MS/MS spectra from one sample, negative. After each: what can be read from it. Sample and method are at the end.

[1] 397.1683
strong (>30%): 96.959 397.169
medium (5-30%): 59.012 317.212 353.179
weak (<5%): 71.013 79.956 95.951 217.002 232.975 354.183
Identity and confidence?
Neutral losses: CO2 to 353.179, SO3 to 317.212. CE 27.5.

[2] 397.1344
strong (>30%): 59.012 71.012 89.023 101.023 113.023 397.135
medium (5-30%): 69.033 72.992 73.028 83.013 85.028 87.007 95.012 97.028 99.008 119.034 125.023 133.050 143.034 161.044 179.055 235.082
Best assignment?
Neutral losses: C6H10O5 to 235.082, C12H20O10 to 73.028. CE 27.5.

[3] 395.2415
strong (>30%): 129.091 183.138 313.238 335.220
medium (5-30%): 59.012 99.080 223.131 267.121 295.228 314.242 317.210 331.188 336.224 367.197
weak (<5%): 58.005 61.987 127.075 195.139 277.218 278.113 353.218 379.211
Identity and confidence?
Neutral losses: C2H4O2 to 335.220. CE 27.5.

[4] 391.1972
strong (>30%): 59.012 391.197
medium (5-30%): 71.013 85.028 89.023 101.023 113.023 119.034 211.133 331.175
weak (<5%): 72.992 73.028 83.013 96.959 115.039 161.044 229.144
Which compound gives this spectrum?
Ion formula probably C18H31O9-. The call may need more than this one scan. CE 27.5.

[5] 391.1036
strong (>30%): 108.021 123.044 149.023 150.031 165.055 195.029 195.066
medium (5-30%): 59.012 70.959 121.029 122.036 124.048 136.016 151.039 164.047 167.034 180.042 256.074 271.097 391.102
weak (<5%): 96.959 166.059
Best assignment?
Small ions: 150.031 C6H4N3O2-, 122.036 C5H4N3O-, 108.021 C4H2N3O-. CE 27.5.

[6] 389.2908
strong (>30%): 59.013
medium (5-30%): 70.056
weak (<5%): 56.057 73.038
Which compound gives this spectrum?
Likely formula C21H42O6 ([M-H]-, ion C21H41O6-). CE 27.5.

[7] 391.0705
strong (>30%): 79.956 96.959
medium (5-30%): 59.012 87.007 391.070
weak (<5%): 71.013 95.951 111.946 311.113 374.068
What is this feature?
Ion formula probably C15H19O10S-. CE 27.5.

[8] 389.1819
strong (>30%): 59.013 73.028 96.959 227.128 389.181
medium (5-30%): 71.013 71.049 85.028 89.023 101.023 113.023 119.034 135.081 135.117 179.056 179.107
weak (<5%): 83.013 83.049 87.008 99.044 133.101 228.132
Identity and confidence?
Ion formula probably C18H29O9-. CE 27.5.

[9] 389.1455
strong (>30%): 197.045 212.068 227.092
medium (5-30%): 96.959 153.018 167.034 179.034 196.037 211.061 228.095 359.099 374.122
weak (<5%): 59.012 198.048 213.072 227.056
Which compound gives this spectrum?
Likely formula C17H26O10 ([M-H]-, ion C17H25O10-). CE 27.5.

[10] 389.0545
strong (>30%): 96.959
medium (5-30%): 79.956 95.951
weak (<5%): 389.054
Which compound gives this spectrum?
Likely inorganic or metal-containing ion. Confidence 0.65. CE 27.5.

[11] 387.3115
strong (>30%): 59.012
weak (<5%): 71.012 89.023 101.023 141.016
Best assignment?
Ion formula probably C22H43O5-. CE 27.5.

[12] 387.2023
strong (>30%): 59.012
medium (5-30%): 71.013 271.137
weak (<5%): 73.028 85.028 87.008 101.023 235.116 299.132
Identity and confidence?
Ion formula probably C19H31O8-. The call may need more than this one scan. CE 27.5.

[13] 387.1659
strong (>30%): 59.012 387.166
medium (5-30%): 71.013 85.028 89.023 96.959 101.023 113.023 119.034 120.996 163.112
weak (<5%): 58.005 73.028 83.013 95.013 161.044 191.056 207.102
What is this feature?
Ion formula probably C18H27O9-. The call may need more than this one scan. CE 27.5.

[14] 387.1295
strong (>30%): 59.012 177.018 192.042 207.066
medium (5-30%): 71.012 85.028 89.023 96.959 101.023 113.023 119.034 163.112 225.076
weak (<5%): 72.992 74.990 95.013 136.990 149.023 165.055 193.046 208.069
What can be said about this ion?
Neutral losses: C6H10O5 to 225.076, C6H12O6 to 207.066. CE 27.5.

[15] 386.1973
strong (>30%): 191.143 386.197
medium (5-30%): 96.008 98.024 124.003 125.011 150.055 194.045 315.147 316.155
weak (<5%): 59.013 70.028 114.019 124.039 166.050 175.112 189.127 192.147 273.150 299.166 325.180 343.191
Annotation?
Ion formula probably C22H28NO5-. CE 27.5.

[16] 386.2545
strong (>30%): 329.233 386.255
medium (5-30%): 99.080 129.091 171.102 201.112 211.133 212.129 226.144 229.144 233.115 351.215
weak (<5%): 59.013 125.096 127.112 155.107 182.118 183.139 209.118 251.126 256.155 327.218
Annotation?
Ion formula probably C20H36NO6-. CE 27.5.

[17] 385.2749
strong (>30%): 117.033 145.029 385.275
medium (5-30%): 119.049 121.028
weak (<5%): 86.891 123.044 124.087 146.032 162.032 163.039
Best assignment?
Likely formula C25H38O3 ([M-H]-, ion C25H37O3-). CE 27.5.

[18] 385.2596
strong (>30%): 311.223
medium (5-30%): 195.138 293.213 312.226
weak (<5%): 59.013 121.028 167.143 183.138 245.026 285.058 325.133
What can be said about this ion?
Tentative formulas, best first: C21H37O6- (8% of fragment height). CE 27.5.

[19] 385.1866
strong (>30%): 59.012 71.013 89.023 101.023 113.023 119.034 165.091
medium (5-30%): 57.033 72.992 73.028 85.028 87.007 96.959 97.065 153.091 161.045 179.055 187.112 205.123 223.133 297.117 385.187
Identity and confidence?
Neutral losses: C6H10O5 to 223.133, C6H12O6 to 205.123. CE 27.5.

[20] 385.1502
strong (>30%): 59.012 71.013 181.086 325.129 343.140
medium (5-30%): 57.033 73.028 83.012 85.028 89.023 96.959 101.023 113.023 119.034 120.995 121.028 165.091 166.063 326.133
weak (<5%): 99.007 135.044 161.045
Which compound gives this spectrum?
Neutral losses: C2H2O to 343.140, C2H4O2 to 325.129. CE 27.5.

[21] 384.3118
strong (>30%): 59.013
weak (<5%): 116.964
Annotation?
Ion formula probably C22H42NO4-. CE 27.5.

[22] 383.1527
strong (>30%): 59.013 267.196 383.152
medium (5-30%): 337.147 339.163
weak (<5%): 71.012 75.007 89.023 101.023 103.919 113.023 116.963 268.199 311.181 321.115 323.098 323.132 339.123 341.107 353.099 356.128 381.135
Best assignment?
Neutral losses: CO2 to 339.163, CH2O2 to 337.147, C2H4O2 to 323.132. CE 27.5.

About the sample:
Organism listed for the study: Taraxacum mongolicum
Acquired on: Q Exactive
Title: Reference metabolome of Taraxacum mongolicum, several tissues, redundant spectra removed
